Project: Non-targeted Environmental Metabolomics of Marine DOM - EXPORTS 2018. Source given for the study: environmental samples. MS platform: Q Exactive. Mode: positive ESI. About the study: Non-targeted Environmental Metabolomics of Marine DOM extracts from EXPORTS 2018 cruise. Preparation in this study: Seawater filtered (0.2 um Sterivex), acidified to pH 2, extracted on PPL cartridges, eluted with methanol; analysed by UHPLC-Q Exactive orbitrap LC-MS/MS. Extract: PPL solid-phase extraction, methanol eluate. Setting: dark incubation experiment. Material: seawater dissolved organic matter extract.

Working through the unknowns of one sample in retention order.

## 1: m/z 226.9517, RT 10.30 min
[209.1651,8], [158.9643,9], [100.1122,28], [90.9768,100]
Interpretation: Likely inorganic or metal-containing ion.

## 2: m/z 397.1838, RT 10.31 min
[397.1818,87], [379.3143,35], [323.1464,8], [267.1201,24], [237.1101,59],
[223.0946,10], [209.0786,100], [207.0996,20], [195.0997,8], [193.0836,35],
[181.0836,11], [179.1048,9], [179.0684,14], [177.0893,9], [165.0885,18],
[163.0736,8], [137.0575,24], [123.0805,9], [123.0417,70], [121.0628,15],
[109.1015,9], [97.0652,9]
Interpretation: Likely formula C18H30O8 ([M+Na]+, ion C18H30NaO8+).
Peak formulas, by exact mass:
97.0652: C6H9O+
109.1015: C8H13+
121.0628: C6H10NaO+
123.0417: C5H8NaO2+
137.0575: C6H10NaO2+
163.0736: C8H12NaO2+
165.0885: C8H14NaO2+
177.0893: C9H14NaO2+
179.0684: C8H12NaO3+
179.1048: C9H16NaO2+
181.0836: C8H14NaO3+
193.0836: C9H14NaO3+
195.0997: C9H16NaO3+
207.0996: C10H16NaO3+
209.0786: C9H14NaO4+
223.0946: C10H16NaO4+
237.1101: C11H18NaO4+
267.1201: C12H20NaO5+
323.1464: C15H24NaO6+ (C3H6O2 lost)
397.1818: C18H30NaO8+ (precursor)

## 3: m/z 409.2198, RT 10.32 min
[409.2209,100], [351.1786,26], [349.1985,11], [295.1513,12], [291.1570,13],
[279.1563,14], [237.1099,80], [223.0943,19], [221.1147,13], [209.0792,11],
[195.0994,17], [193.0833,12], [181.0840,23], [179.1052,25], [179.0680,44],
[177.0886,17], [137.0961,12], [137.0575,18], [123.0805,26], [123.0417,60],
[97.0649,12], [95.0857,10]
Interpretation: Likely formula C20H34O7 ([M+Na]+, ion C20H34NaO7+).
Peak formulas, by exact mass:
95.0857: C7H11+
97.0649: C6H9O+
123.0417: C5H8NaO2+
137.0575: C6H10NaO2+
137.0961: C9H13O+
177.0886: C9H14NaO2+
179.0680: C8H12NaO3+
179.1052: C9H16NaO2+
181.0840: C8H14NaO3+
193.0833: C9H14NaO3+
195.0994: C9H16NaO3+
209.0792: C9H14NaO4+
221.1147: C11H18NaO3+
223.0943: C10H16NaO4+
237.1099: C11H18NaO4+
279.1563: C14H24NaO4+
291.1570: C15H24NaO4+
295.1513: C14H24NaO5+
349.1985: C18H30NaO5+ (C2H4O2 lost)
351.1786: C17H28NaO6+ (C3H6O lost)
409.2209: C20H34NaO7+ (precursor)

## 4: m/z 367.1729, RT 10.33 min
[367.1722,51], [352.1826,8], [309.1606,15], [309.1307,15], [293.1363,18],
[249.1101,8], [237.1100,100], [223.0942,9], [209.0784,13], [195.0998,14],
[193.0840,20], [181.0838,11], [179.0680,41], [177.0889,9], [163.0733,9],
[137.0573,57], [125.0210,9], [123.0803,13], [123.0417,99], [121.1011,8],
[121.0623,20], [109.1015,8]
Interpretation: Likely formula C17H28O7 ([M+Na]+, ion C17H28NaO7+).
Peak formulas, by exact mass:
109.1015: C8H13+
121.0623: C6H10NaO+
121.1011: C9H13+
123.0417: C5H8NaO2+
125.0210: C4H6NaO3+
137.0573: C6H10NaO2+
163.0733: C8H12NaO2+
177.0889: C9H14NaO2+
179.0680: C8H12NaO3+
181.0838: C8H14NaO3+
193.0840: C9H14NaO3+
195.0998: C9H16NaO3+
209.0784: C9H14NaO4+
223.0942: C10H16NaO4+
237.1100: C11H18NaO4+
249.1101: C12H18NaO4+
293.1363: C14H22NaO5+ (C3H6O2 lost)
309.1307: C14H22NaO6+ (C3H6O lost)
367.1722: C17H28NaO7+ (precursor)

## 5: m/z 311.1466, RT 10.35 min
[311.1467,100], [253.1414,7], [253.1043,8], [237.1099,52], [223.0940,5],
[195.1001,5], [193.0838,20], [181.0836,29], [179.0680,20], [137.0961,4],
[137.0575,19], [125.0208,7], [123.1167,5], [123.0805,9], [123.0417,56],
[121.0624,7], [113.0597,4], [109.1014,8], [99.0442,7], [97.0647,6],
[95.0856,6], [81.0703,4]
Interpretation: Likely formula C14H24O6 ([M+Na]+, ion C14H24NaO6+).
Peak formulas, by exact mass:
81.0703: C6H9+
95.0856: C7H11+
97.0647: C6H9O+
99.0442: C5H7O2+
109.1014: C8H13+
113.0597: C6H9O2+
121.0624: C6H10NaO+
123.0417: C5H8NaO2+
123.1167: C9H15+
125.0208: C4H6NaO3+
137.0575: C6H10NaO2+
137.0961: C9H13O+
179.0680: C8H12NaO3+
181.0836: C8H14NaO3+
193.0838: C9H14NaO3+
195.1001: C9H16NaO3+
223.0940: C10H16NaO4+ (C4H8O2 lost)
237.1099: C11H18NaO4+ (C3H6O2 lost)
253.1043: C11H18NaO5+ (C3H6O lost)
253.1414: C12H22NaO4+ (C2H2O2 lost)
311.1467: C14H24NaO6+ (precursor)

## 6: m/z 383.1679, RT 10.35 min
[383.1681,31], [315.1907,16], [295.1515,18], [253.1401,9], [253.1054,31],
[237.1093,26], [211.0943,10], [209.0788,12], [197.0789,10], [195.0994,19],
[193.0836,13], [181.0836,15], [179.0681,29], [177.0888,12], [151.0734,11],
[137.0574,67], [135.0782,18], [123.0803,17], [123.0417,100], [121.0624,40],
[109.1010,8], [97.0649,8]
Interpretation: Likely formula C17H28O8 ([M+Na]+, ion C17H28NaO8+).
Peak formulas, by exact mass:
97.0649: C6H9O+
109.1010: C8H13+
121.0624: C6H10NaO+
123.0417: C5H8NaO2+
135.0782: C7H12NaO+
137.0574: C6H10NaO2+
151.0734: C7H12NaO2+
177.0888: C9H14NaO2+
179.0681: C8H12NaO3+
181.0836: C8H14NaO3+
193.0836: C9H14NaO3+
195.0994: C9H16NaO3+
197.0789: C8H14NaO4+
209.0788: C9H14NaO4+
211.0943: C9H16NaO4+
237.1093: C11H18NaO4+
253.1054: C11H18NaO5+
295.1515: C14H24NaO5+ (C3H4O3 lost)
383.1681: C17H28NaO8+ (precursor)

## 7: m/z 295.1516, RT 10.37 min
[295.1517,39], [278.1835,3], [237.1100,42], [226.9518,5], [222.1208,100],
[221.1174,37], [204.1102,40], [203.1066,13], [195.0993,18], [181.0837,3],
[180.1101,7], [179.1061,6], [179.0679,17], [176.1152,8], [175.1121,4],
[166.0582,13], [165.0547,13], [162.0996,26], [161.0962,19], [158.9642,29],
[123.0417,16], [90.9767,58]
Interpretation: Ion formula probably C12H19N6O3+. The call may need more than this one scan.

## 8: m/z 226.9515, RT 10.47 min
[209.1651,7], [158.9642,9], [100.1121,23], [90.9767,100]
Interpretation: Likely inorganic or metal-containing ion.

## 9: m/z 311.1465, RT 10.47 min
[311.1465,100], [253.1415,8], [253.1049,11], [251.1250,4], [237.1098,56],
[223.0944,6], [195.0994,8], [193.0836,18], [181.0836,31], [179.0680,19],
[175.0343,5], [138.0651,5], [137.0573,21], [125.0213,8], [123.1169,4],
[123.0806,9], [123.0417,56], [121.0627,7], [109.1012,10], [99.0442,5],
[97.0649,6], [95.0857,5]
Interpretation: Likely formula C14H24O6 ([M+Na]+, ion C14H24NaO6+).
Peak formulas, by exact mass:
95.0857: C7H11+
97.0649: C6H9O+
99.0442: C5H7O2+
109.1012: C8H13+
121.0627: C6H10NaO+
123.0417: C5H8NaO2+
123.1169: C9H15+
125.0213: C4H6NaO3+
137.0573: C6H10NaO2+
179.0680: C8H12NaO3+
181.0836: C8H14NaO3+
193.0836: C9H14NaO3+
195.0994: C9H16NaO3+
223.0944: C10H16NaO4+ (C4H8O2 lost)
237.1098: C11H18NaO4+ (C3H6O2 lost)
251.1250: C12H20NaO4+ (C2H4O2 lost)
253.1049: C11H18NaO5+ (C3H6O lost)
253.1415: C12H22NaO4+ (C2H2O2 lost)
311.1465: C14H24NaO6+ (precursor)

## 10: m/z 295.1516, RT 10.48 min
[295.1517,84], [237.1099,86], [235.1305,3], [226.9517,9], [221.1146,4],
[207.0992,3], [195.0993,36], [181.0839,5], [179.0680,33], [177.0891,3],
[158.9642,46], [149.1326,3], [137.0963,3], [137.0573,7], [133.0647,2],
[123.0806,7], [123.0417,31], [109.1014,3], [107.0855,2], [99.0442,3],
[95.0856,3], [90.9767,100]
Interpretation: Ion formula probably C14H24NaO5+.
Peak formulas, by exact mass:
123.0417: C5H8NaO2+
137.0573: C6H10NaO2+
179.0680: C8H12NaO3+
181.0839: C8H14NaO3+
195.0993: C9H16NaO3+
237.1099: C11H18NaO4+ (C3H6O lost)
295.1517: C14H24NaO5+ (precursor)

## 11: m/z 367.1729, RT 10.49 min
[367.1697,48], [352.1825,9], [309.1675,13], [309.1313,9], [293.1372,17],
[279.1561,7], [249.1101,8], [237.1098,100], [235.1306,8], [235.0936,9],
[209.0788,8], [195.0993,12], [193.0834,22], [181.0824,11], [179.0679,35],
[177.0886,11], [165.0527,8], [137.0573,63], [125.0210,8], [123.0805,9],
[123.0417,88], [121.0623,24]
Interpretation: Likely formula C17H28O7 ([M+Na]+, ion C17H28NaO7+).
Peak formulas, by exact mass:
121.0623: C6H10NaO+
123.0417: C5H8NaO2+
125.0210: C4H6NaO3+
137.0573: C6H10NaO2+
165.0527: C7H10NaO3+
177.0886: C9H14NaO2+
179.0679: C8H12NaO3+
193.0834: C9H14NaO3+
195.0993: C9H16NaO3+
209.0788: C9H14NaO4+
235.0936: C11H16NaO4+
235.1306: C12H20NaO3+
237.1098: C11H18NaO4+
249.1101: C12H18NaO4+
279.1561: C14H24NaO4+ (C3H4O3 lost)
309.1313: C14H22NaO6+ (C3H6O lost)
309.1675: C15H26NaO5+ (C2H2O2 lost)
367.1697: C17H28NaO7+ (precursor)

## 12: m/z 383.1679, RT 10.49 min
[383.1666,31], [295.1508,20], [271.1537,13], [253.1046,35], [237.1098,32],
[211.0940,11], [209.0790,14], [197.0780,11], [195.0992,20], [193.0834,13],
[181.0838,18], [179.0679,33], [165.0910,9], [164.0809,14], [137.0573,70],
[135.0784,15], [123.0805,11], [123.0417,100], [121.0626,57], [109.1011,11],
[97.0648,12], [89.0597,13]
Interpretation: Likely formula C17H28O8 ([M+Na]+, ion C17H28NaO8+).
Peak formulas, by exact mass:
89.0597: C4H9O2+
97.0648: C6H9O+
109.1011: C8H13+
121.0626: C6H10NaO+
123.0417: C5H8NaO2+
135.0784: C7H12NaO+
137.0573: C6H10NaO2+
165.0910: C10H13O2+
179.0679: C8H12NaO3+
181.0838: C8H14NaO3+
193.0834: C9H14NaO3+
195.0992: C9H16NaO3+
197.0780: C8H14NaO4+
209.0790: C9H14NaO4+
211.0940: C9H16NaO4+
237.1098: C11H18NaO4+
253.1046: C11H18NaO5+
271.1537: C14H23O5+
295.1508: C14H24NaO5+ (C3H4O3 lost)
383.1666: C17H28NaO8+ (precursor)

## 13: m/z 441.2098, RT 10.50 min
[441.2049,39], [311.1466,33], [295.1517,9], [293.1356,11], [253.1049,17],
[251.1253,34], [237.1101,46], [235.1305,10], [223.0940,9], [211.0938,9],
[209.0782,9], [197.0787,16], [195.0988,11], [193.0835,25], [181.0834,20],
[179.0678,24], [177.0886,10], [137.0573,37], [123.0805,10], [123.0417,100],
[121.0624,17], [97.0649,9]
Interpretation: Likely formula C20H34O9 ([M+Na]+, ion C20H34NaO9+).
Peak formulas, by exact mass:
97.0649: C6H9O+
121.0624: C6H10NaO+
123.0417: C5H8NaO2+
137.0573: C6H10NaO2+
177.0886: C9H14NaO2+
179.0678: C8H12NaO3+
181.0834: C8H14NaO3+
193.0835: C9H14NaO3+
195.0988: C9H16NaO3+
197.0787: C8H14NaO4+
209.0782: C9H14NaO4+
211.0938: C9H16NaO4+
223.0940: C10H16NaO4+
235.1305: C12H20NaO3+
237.1101: C11H18NaO4+
251.1253: C12H20NaO4+
253.1049: C11H18NaO5+
293.1356: C14H22NaO5+
295.1517: C14H24NaO5+
311.1466: C14H24NaO6+
441.2049: C20H34NaO9+ (precursor)

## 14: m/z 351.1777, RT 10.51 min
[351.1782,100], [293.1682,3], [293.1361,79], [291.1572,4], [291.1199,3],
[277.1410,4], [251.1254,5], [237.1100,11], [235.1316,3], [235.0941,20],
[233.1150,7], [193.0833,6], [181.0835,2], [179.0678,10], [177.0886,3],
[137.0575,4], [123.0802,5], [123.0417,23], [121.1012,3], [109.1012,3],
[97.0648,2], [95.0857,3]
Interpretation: Likely formula C17H28O6 ([M+Na]+, ion C17H28NaO6+).
Peak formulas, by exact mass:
123.0417: C5H8NaO2+
137.0575: C6H10NaO2+
177.0886: C9H14NaO2+
179.0678: C8H12NaO3+
193.0833: C9H14NaO3+
233.1150: C12H18NaO3+
235.0941: C11H16NaO4+
237.1100: C11H18NaO4+
251.1254: C12H20NaO4+
277.1410: C14H22NaO4+ (C3H6O2 lost)
291.1572: C15H24NaO4+ (C2H4O2 lost)
293.1361: C14H22NaO5+ (C3H6O lost)
351.1782: C17H28NaO6+ (precursor)

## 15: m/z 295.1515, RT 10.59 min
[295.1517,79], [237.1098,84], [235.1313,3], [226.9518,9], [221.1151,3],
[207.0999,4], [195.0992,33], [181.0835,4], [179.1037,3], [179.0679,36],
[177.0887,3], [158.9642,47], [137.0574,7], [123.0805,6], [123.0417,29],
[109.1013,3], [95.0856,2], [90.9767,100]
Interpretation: Ion formula probably C14H24NaO5+.
Peak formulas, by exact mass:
123.0417: C5H8NaO2+
137.0574: C6H10NaO2+
179.0679: C8H12NaO3+
181.0835: C8H14NaO3+
195.0992: C9H16NaO3+
237.1098: C11H18NaO4+ (C3H6O lost)
295.1517: C14H24NaO5+ (precursor)
